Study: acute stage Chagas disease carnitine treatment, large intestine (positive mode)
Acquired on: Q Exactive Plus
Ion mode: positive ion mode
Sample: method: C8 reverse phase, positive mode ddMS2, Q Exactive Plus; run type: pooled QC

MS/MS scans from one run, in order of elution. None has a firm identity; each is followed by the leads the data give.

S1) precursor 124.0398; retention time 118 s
• [78.034, 45] = C5H4N+ (loss of CH2O2)
• [80.050, 208] = C5H6N+ (loss of CO2)
• [81.053, 12]
• [84.960, 178]
• [95.049, 26]
• [96.045, 88] = C5H6NO+ (loss of CO)
• [106.029, 11] = C6H4NO+ (loss of H2O)
• [124.039, 999] = C6H6NO2+ (precursor)
Interpretation: [M+H]+ of C6H5NO2; probably nicotinic acid, O=C(O)c1cccnc1 or a near isomer. Class: Pyridines and derivatives. Confidence 0.72.
Candidates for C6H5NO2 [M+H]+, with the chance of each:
  0.46 nicotinic acid, O=C(O)c1cccnc1
  0.54 other

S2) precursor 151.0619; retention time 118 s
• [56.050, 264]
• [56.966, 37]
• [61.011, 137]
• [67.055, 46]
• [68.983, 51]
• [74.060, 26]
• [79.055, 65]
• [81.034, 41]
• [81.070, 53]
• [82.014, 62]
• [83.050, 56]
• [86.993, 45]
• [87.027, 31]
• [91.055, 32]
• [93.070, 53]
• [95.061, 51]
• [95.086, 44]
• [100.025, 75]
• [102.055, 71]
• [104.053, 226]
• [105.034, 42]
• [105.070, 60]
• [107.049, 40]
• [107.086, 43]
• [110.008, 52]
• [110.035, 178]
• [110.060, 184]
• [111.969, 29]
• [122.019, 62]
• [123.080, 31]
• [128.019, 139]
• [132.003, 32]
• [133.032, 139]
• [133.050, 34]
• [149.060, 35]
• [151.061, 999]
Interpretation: Composition C6H7N4O+; not identified further. This scan alone may not settle the call.

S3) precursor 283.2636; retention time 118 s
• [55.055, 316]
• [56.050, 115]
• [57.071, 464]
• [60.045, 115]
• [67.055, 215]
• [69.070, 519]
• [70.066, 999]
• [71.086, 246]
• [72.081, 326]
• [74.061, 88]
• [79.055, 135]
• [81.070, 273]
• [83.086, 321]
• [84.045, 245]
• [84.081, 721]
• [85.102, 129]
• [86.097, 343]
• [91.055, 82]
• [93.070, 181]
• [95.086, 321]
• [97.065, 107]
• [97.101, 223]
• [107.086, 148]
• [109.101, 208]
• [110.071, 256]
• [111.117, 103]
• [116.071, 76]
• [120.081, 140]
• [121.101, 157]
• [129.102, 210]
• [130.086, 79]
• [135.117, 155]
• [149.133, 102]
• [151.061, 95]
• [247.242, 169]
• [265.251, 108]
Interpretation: Mass differences fit 2 H2O to 247.242. Small ions: 111.117 C8H15+, 109.101 C8H13+, 97.101 C7H13+, 97.065 C6H9O+, 95.086 C7H11+, 85.102 C6H13+, 83.086 C6H11+, 81.070 C6H9+, 79.055 C6H7+, 74.061 C3H8NO+, 72.081 C4H10N+, 71.086 C5H11+, 70.066 C4H8N+, 69.070 C5H9+, 67.055 C5H7+, 60.045 C2H6NO+, 57.071 C4H9+, 56.050 C3H6N+, 55.055 C4H7+. Commonly read as 70.066 (proline immonium), though other structures fit. No confident formula. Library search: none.
